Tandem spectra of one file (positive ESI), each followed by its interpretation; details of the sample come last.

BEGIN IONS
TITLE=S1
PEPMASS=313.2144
83.086 8 C6H11+
86.096 7 C5H12N+
97.102 4 C7H13+
116.070 100 C5H10NO2+ (loss of C11H19NO2)
117.075 10
121.103 5 C9H13+ (loss of C7H16N2O4)
135.116 6 C10H15+ (loss of C6H14N2O4)
154.123 12 C9H16NO+ (loss of C7H13NO3)
163.157 6
170.156 22
171.154 7
182.118 21 C10H16NO2+ (loss of C6H13NO2)
183.113 5 C9H15N2O2+ (loss of C7H14O2)
198.151 15
207.120 6
242.128 7
253.110 5
277.153 7
281.168 7
295.231 5
311.199 8
313.213 5 precursor
END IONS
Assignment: Best ion formula, uncertain: C16H29N2O4+. Class: Carboxylic acids and derivatives. It comes off at 4.2 min.

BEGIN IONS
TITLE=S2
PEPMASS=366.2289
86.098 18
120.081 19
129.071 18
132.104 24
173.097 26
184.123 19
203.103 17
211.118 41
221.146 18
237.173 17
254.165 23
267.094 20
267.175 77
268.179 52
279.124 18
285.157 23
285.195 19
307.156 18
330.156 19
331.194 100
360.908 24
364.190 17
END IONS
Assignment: Best ion formula, uncertain: C20H32NO5+. This scan alone may not settle the call. It comes off at 4.4 min.

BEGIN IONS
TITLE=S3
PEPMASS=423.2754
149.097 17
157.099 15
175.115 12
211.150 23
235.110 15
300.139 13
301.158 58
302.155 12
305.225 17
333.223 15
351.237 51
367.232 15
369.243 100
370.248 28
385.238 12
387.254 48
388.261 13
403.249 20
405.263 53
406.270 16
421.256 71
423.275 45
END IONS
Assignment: Composition C24H39O6+; not identified further. It comes off at 4.1 min.

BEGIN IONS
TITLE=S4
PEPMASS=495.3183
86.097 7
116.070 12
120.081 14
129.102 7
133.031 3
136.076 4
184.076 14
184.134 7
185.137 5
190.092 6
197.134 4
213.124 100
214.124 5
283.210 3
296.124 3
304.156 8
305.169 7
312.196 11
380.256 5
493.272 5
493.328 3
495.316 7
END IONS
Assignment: Fragments with one fitting formula: 116.070 C5H10NO2+, 86.097 C5H12N+. It comes off at 4.1 min.

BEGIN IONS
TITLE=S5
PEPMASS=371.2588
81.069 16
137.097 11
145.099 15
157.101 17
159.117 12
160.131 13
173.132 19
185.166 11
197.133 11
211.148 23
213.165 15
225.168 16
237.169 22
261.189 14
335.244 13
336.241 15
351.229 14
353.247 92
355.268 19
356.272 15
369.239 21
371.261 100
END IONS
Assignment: Composition C24H35O3+; not identified further. It comes off at 4.3 min.

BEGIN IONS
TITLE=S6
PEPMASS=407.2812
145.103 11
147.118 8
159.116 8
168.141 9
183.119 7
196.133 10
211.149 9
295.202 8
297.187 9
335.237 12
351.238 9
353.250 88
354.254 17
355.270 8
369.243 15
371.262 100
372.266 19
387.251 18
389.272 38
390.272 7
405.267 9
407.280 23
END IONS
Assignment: Composition C24H39O5+; not identified further. It comes off at 4.3 min.

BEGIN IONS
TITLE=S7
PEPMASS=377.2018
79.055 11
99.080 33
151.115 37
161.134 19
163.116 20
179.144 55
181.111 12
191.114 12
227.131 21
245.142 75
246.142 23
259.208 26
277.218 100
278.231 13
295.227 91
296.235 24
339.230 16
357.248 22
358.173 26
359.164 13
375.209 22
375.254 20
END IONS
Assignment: Fragments with one fitting formula: 79.055 C6H7+. It comes off at 4.1 min.

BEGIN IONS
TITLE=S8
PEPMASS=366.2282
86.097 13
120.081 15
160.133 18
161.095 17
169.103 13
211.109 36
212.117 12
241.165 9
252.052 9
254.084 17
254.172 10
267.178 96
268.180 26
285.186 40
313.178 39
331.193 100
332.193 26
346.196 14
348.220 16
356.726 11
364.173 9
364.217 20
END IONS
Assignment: Composition C20H32NO5+; not identified further. It comes off at 4.1 min.

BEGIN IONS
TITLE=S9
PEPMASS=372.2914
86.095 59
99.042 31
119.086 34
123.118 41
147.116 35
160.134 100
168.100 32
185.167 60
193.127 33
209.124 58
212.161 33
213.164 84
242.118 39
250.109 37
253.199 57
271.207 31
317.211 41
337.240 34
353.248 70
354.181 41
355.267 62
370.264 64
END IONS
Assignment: Best ion formula, uncertain: C24H38NO2+. The call may need more than this one scan. It comes off at 4.2 min.

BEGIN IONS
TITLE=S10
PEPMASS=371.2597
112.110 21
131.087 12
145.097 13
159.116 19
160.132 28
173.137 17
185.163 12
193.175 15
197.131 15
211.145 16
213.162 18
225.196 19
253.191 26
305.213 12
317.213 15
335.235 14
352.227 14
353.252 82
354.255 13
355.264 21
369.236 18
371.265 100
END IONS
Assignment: Neutral losses: 2 H2O to 335.235. It comes off at 4.2 min.

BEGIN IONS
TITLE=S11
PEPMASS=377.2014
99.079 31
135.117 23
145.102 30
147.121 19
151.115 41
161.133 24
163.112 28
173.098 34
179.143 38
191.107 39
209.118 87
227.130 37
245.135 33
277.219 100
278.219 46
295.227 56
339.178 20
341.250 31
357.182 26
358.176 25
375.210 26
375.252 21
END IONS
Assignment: Fragments with one fitting formula: 161.133 C12H17+, 135.117 C10H15+. It comes off at 4.1 min.

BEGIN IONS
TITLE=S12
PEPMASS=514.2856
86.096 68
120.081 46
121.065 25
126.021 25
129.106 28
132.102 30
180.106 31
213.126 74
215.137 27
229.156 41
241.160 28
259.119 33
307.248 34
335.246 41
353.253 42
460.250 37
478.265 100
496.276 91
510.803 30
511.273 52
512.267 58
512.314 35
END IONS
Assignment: Neutral losses: H2O to 496.276, 2 H2O to 478.265, 3 H2O to 460.250. Ranked ion formulas (unconfirmed): C22H44NO12+ (score 0.66, explains 74%); C26H44NO7S+ (score 0.23, explains 78%). The first would be C22H43NO12 as [M+H]+. If C22H44NO12+: assigned ions: 496.276 C22H42NO11+, 478.265 C22H40NO10+, 353.253 C17H37O7+, 307.248 C16H35O5+, 259.119 C12H19O6+, 241.160 C17H21O+, 229.156 C16H21O+, 213.126 C15H17O+, 132.102 C6H14NO2+, 121.065 C8H9O+, 120.081 C8H10N+, 86.096 C5H12N+. It comes off at 4.2 min.

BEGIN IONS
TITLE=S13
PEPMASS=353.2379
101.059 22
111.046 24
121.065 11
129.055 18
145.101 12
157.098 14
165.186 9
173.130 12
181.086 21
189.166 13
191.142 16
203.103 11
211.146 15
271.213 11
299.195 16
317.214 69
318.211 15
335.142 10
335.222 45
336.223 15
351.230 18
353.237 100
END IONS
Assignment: Neutral losses: 2 H2O to 317.214. Fragments with one fitting formula: 145.101 C11H13+. It comes off at 4.2 min.

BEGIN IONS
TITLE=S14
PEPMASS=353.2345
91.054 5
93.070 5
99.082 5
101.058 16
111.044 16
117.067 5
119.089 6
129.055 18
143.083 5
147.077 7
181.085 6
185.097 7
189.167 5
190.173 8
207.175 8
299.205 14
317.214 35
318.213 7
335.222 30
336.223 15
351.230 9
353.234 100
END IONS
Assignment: Composition C20H33O5+; not identified further. This scan alone may not settle the call. It comes off at 4.2 min.

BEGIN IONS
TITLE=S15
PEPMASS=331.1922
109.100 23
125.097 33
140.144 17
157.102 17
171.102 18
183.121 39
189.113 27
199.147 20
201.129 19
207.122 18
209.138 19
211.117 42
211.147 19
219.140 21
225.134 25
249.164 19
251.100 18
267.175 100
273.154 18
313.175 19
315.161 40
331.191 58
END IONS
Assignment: Composition C20H27O4+; not identified further. Much of the strong signal is not assigned to this ion. It comes off at 4.1 min.

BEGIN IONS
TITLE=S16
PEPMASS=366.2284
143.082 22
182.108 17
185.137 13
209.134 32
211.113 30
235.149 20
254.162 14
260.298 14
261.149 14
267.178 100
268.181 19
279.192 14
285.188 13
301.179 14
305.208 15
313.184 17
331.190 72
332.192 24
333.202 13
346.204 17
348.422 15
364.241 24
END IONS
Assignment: Best ion formula, uncertain: C20H32NO5+. Much of the strong signal is not assigned to this ion. It comes off at 4.1 min.

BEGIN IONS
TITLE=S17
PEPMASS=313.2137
116.071 100 C5H10NO2+ (loss of C11H19NO2)
118.076 7
125.057 7 C2H9N2O4+ (loss of C14H20)
151.074 7 C9H11O2+ (loss of C7H18N2O2)
154.121 26
170.155 22 C10H20NO+ (loss of C6H9NO3)
182.118 24 C10H16NO2+ (loss of C6H13NO2)
183.117 16 C14H15+ (loss of C2H14N2O4)
198.150 20 C11H20NO2+ (loss of C5H9NO2)
208.981 7
217.102 7
250.130 8
251.180 10
252.141 9
266.265 8
271.141 12
277.176 16
277.202 9
281.149 9
293.211 10
311.305 9
313.216 15
END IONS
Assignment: Best ion formula, uncertain: C16H29N2O4+. It comes off at 4.2 min.

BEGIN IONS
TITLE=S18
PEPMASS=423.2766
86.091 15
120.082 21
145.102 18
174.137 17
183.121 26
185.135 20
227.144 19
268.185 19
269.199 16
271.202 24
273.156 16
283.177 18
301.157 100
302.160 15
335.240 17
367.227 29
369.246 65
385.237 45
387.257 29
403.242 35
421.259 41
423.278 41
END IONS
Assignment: Neutral losses: 3 H2O to 369.246. It comes off at 4.1 min.

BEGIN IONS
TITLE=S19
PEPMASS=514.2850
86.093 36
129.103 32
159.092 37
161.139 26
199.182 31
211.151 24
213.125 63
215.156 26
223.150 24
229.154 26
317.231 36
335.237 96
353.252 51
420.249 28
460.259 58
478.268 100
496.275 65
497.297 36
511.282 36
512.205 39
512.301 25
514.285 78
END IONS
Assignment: Composition C26H44NO7S+; not identified further. This scan alone may not settle the call. It comes off at 4.1 min.

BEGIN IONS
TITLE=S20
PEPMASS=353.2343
83.049 6 C5H7O+
93.071 5 C7H9+
101.059 12 C5H9O2+
111.045 13 C6H7O2+
117.071 5 C9H9+
119.086 8 C9H11+
129.056 16
157.101 7 C12H13+ (loss of C8H20O5)
173.136 6
181.088 15
189.165 11 C14H21+ (loss of C6H12O5)
190.166 4
191.141 4
207.180 5
215.145 4
299.199 5 C20H27O2+ (loss of 3 H2O)
317.213 36 C20H29O3+ (loss of 2 H2O)
318.215 8
335.225 25
336.223 6
351.219 8
353.235 100 precursor
END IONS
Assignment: Likely formula C20H32O5 ([M+H]+, ion C20H33O5+). It comes off at 4.2 min.
Structure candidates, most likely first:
  PGI2, CCCCCC(O)C=CC1C(O)CC2OC(=CCCCC(=O)O)CC21 as [M+H]+, p=17%
  6-keto-PGF1a, CCCCCC(O)C=CC1C(O)CC(O)C1CC(=O)CCCCC(=O)O as [M+H-H2O]+, p=10%
  other, p=73%

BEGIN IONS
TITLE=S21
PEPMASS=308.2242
84.042 2
121.100 2 C9H13+ (loss of C9H17NO3)
122.062 4
131.084 2 C10H11+ (loss of C8H19NO3)
135.083 1
136.077 4 C8H10NO+ (loss of C10H20O2)
179.132 5
180.110 1
187.143 1
192.134 3
206.154 2 C13H20NO+ (loss of C5H10O2)
227.131 2
228.134 2
258.149 2
262.212 3
273.186 2 C18H25O2+ (loss of H2O + NH3)
275.208 3
290.165 2
290.213 35 C18H28NO2+ (loss of H2O)
291.213 4
299.112 1
308.224 100 precursor
END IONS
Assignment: Likely formula C18H29NO3 ([M+H]+, ion C18H30NO3+). It comes off at 4.2 min.

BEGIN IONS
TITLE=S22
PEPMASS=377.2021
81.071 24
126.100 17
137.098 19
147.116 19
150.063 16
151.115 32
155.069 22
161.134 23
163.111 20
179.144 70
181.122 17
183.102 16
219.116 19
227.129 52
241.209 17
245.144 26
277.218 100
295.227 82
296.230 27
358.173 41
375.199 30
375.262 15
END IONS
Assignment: Fragments with one fitting formula: 137.098 C9H13O+, 81.071 C6H9+. It comes off at 4.1 min.

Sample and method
Source: Mus musculus
Mass spectrometer: maXis
This injection: genotype: Iga knockout; antibiotics: none; time: 11 months; extract: ethanol-water (9:1); material: feces; method: reverse phase C18, ESI positive, maXis Impact HD; treatment: high-fat diet; strain: C57Bl/6; health: obese no IgA
Study: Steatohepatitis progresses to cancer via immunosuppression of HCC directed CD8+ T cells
